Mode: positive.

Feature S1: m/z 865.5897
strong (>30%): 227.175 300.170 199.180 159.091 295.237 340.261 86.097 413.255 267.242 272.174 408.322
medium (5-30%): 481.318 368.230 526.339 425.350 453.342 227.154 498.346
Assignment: Small ions: 159.091 C10H11N2+, 86.097 C5H12N+. Often a marker: 159.091 (tryptophan immonium), 86.097 (leucine or isoleucine immonium); isomers are possible. No confident formula. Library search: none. tR 9.9 min.

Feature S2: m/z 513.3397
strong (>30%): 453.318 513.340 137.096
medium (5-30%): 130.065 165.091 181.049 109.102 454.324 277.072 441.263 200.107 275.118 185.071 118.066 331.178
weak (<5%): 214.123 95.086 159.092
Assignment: Small ions: 130.065 C9H8N+, 118.066 C8H8N+, 109.102 C8H13+. Often a marker: 130.065 (indole methylene); isomers are possible. No confident formula. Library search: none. tR 8.6 min.

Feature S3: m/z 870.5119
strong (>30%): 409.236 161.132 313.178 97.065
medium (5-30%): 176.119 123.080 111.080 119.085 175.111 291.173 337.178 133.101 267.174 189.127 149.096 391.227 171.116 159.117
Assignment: Small ions: 171.116 C13H15+, 161.132 C12H17+, 159.117 C12H15+, 133.101 C10H13+, 123.080 C8H11O+, 119.085 C9H11+, 111.080 C7H11O+, 97.065 C6H9O+. No confident formula. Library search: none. tR 9.6 min.

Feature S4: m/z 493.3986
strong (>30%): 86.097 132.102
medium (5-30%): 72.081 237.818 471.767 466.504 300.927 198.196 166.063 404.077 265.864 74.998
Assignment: Ion formula probably C29H53N2O4+. (p = 0.86). tR 11.2 min.
Peak formulas, by exact mass: 132.102: C6H14NO2+; 86.097: C5H12N+; 72.081: C4H10N+

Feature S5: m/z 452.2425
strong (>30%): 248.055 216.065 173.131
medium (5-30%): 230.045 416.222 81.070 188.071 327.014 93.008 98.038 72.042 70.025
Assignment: Ion formula probably C27H34NO5+. This ion alone may not settle the call. (p = 0.52). tR 10.1 min.
Peak formulas, by exact mass: 416.222: C27H30NO3+ (loss of 2 H2O); 248.055: C12H10NO5+; 230.045: C12H8NO4+; 216.065: C12H10NO3+; 188.071: C11H10NO2+; 173.131: C13H17+; 81.070: C6H9+

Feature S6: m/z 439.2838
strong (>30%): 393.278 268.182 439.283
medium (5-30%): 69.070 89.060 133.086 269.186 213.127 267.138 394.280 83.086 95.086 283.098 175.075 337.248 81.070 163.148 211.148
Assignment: Ion formula probably C28H39O4+. (p = 0.79). tR 10.5 min.
Peak formulas, by exact mass: 439.283: C28H39O4+ precursor; 393.278: C27H37O2+ (loss of CH2O2); 268.182: C19H24O+•; 267.138: C18H19O2+; 213.127: C15H17O+; 211.148: C16H19+; 175.075: C11H11O2+; 163.148: C12H19+; 95.086: C7H11+; 83.086: C6H11+; 81.070: C6H9+; 69.070: C5H9+

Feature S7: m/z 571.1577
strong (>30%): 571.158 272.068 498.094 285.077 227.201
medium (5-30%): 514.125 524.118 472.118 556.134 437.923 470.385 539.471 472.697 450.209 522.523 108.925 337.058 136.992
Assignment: Ion C32H27O10+, likely [M+H]+ of C32H26O10; structure open. Class: Naphthopyrans. This scan alone may not settle the call. (p = 0.93). tR 9.9 min.
Peak formulas, by exact mass: 571.158: C32H27O10+ precursor; 556.134: C31H24O10+•; 514.125: C29H22O9+•; 498.094: C28H18O9+•; 272.068: C15H12O5+•
Chance of each structure for C32H26O10 [M+H]+: 9% Aurasperone A, COc1cc(OC)c2c(O)c3c(=O)cc(C)oc3c(-c3c(OC)cc4cc5oc(C)cc(=O)c5c(O)c4c3OC)c2c1; 4% Rubasperone C, COc1cc(OC)c2c(c1)c(-c1c(OC)cc(OC)c3c(O)c4c(=O)cc(C)oc4cc13)c(O)c1c(=O)cc(C)oc12; 4% Nigerone, COc1cc(OC)c2c(O)c3c(=O)cc(C)oc3c(-c3c4cc(OC)cc(OC)c4c(O)c4c(=O)cc(C)oc34)c2c1; 3% COc1cc(OC)c2c(O)c3c(=O)cc(C)oc3cc2c1-c1c(OC)cc(OC)c2c(O)c3c(=O)cc(C)oc3cc12; 80% not listed

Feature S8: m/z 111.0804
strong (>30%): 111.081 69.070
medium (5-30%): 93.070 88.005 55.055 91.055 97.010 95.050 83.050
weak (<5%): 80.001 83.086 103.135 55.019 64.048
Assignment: Ion C7H11O+, likely [M+H]+ of C7H10O; structure open. (p = 0.75). tR 9.6 min.
Peak formulas, by exact mass: 111.081: C7H11O+ precursor; 95.050: C6H7O+ (loss of CH4); 93.070: C7H9+ (loss of H2O); 83.086: C6H11+ (loss of CO); 83.050: C5H7O+ (loss of C2H4); 69.070: C5H9+ (loss of C2H2O); 55.055: C4H7+ (loss of C3H4O); 55.019: C3H3O+ (loss of C4H8)

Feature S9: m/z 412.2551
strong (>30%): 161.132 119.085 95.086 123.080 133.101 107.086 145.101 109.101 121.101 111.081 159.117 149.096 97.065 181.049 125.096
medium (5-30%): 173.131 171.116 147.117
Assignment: Small ions: 171.116 C13H15+, 161.132 C12H17+, 159.117 C12H15+, 147.117 C11H15+, 145.101 C11H13+, 133.101 C10H13+, 123.080 C8H11O+, 121.101 C9H13+, 119.085 C9H11+, 111.081 C7H11O+, 109.101 C8H13+, 107.086 C8H11+, 97.065 C6H9O+, 95.086 C7H11+. No confident formula. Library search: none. tR 9.4 min.

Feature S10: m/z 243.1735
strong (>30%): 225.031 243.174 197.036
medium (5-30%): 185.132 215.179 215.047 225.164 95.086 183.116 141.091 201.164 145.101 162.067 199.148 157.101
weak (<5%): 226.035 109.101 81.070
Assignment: Ion formula probably C17H23O+. tR 9.2 min.

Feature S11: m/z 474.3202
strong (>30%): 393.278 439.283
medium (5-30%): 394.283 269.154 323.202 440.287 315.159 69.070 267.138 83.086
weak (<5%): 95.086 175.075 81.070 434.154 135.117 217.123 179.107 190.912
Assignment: Ion formula probably C28H44NO5+. (p = 0.79). tR 10.6 min.
Peak formulas, by exact mass: 439.283: C28H39O4+ (loss of H2O + NH3); 393.278: C27H37O2+ (loss of CH7NO3); 315.159: C19H23O4+; 269.154: C18H21O2+; 217.123: C14H17O2+; 175.075: C11H11O2+; 135.117: C10H15+; 95.086: C7H11+; 83.086: C6H11+; 81.070: C6H9+; 69.070: C5H9+
Chance of each structure for C28H40O5 [M+NH4]+: 13% CC1=C(C)C(=O)OC(C(C)C2CCC3C4CC5OC56C(O)CCC(=O)C6(C)C4CCC23C)C1; 3% CC1CC(C(C)C2CCC3C4CC5OC56C(O)C=CC(=O)C6(C)C4CCC23C)OC(=O)C1C; 84% not listed

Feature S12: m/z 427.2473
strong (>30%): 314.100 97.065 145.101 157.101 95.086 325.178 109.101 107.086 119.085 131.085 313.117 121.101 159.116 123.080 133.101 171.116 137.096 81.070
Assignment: Small ions: 159.116 C12H15+, 157.101 C12H13+, 145.101 C11H13+, 137.096 C9H13O+, 133.101 C10H13+, 131.085 C10H11+, 123.080 C8H11O+, 121.101 C9H13+, 119.085 C9H11+, 109.101 C8H13+, 107.086 C8H11+, 97.065 C6H9O+, 95.086 C7H11+, 81.070 C6H9+. No confident formula. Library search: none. tR 8.8 min.

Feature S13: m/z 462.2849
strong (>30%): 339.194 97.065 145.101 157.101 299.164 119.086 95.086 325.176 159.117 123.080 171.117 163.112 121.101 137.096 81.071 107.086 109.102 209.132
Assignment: Small ions: 171.117 C13H15+, 163.112 C11H15O+, 159.117 C12H15+, 157.101 C12H13+, 145.101 C11H13+, 121.101 C9H13+, 119.086 C9H11+, 109.102 C8H13+, 107.086 C8H11+, 97.065 C6H9O+, 95.086 C7H11+, 81.071 C6H9+. No confident formula. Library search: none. tR 8.8 min.

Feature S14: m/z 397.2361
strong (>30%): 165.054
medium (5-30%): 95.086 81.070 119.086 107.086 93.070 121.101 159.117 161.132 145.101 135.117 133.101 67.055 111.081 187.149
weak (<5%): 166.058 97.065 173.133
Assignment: Ion formula probably C25H33O4+. (p = 0.84). tR 9.0 min.
Peak formulas, by exact mass: 187.149: C14H19+; 173.133: C13H17+; 165.054: C9H9O3+; 161.132: C12H17+; 159.117: C12H15+; 145.101: C11H13+; 135.117: C10H15+; 133.101: C10H13+; 121.101: C9H13+; 119.086: C9H11+; 111.081: C7H11O+; 107.086: C8H11+; 97.065: C6H9O+; 95.086: C7H11+; 93.070: C7H9+; 81.070: C6H9+; 67.055: C5H7+

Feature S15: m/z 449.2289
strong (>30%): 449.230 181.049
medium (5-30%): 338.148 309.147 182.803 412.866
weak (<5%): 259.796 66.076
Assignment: Formula candidates: C21H38O8P+, score 0.11. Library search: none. tR 9.7 min.

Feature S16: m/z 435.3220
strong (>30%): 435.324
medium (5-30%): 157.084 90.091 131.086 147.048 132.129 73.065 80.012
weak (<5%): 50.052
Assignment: The ion is C28H44NaO2+. This ion alone may not settle the call. tR 11.7 min.

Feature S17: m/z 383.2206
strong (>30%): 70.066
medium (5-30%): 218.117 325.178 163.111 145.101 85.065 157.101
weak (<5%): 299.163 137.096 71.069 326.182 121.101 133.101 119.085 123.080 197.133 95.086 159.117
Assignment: Small ions: 157.101 C12H13+, 145.101 C11H13+, 85.065 C5H9O+, 70.066 C4H8N+. Often a marker: 70.066 (proline immonium); isomers are possible. No confident formula. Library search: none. tR 8.8 min.

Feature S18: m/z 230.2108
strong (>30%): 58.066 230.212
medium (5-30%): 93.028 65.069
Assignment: Ion C13H28NO2+, likely [M+H]+ of C13H27NO2; structure open. (p = 0.76). tR 13.8 min.
Peak formulas, by exact mass: 230.212: C13H28NO2+ precursor; 58.066: C3H8N+
Chance of each structure for C13H27NO2 [M+H]+: 12% 3-aminopropyl decanoate, CCCCCCCCCC(=O)OCCCN; 88% not listed

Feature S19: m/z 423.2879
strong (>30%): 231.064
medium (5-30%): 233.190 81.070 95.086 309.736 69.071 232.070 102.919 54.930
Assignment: Ion formula probably C28H39O3+. Much of the strong signal is not assigned to this ion. tR 11.4 min.

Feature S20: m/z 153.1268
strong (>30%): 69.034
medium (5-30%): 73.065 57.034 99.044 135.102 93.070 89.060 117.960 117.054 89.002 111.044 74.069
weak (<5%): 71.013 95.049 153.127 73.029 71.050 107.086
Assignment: The ion is C10H17O+. This scan alone may not settle the call. (p = 0.92). tR 10.5 min.
Peak formulas, by exact mass: 153.127: C10H17O+ precursor; 95.049: C6H7O+ (loss of C4H10); 93.070: C7H9+ (loss of C3H8O); 73.065: C4H9O+ (loss of C6H8); 71.050: C4H7O+ (loss of C6H10); 69.034: C4H5O+ (loss of C6H12); 57.034: C3H5O+ (loss of C7H12)
Chance of each structure for C10H16O [M+H]+: 12% Pulegone, CC(C)=C1CCC(C)CC1=O; 8% 3-Methyl-5-propyl-2-cyclohexen-1-one, (R)-, CCCC1CC(=O)C=C(C)C1; 80% not listed

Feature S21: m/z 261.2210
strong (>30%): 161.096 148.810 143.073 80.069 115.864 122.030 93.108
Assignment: Ion formula probably C18H29O+. Much of the strong signal is not assigned to this ion. tR 9.9 min.

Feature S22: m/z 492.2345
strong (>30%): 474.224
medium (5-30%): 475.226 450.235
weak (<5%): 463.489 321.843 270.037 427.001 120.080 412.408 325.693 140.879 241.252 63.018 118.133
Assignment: Ion C27H35NNaO6+, likely [M+Na]+ of C27H35NO6; structure open. This ion alone may not settle the call. (p = 0.75). tR 9.6 min.
Peak formulas, by exact mass: 474.224: C27H33NNaO5+ (loss of H2O); 450.235: C26H35NaO5+•

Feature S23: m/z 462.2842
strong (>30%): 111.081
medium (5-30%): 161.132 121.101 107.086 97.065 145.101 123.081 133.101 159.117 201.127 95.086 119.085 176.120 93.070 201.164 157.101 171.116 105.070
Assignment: Ion formula probably C26H40NO6+. (p = 0.83). tR 9.2 min.
Peak formulas, by exact mass: 201.164: C15H21+; 201.127: C14H17O+; 176.120: C12H16O+•; 171.116: C13H15+; 161.132: C12H17+; 159.117: C12H15+; 157.101: C12H13+; 145.101: C11H13+; 133.101: C10H13+; 123.081: C8H11O+; 121.101: C9H13+; 119.085: C9H11+; 111.081: C7H11O+; 107.086: C8H11+; 105.070: C8H9+; 97.065: C6H9O+; 95.086: C7H11+; 93.070: C7H9+

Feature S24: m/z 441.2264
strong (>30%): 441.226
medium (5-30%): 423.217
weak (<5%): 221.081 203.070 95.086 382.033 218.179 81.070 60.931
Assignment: Ion formula probably C26H33O6+. (p = 0.74). tR 8.8 min.
Peak formulas, by exact mass: 441.226: C26H33O6+ precursor; 423.217: C26H31O5+ (loss of H2O); 221.081: C12H13O4+; 203.070: C12H11O3+; 95.086: C7H11+; 81.070: C6H9+

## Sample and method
Organisms in the study include: Bacteria, Fungi
Instrument: Q Exactive Plus
Material: building material coupon swab
Setting: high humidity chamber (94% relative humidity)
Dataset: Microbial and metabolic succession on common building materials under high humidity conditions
Keywords: metabolomics, built environment
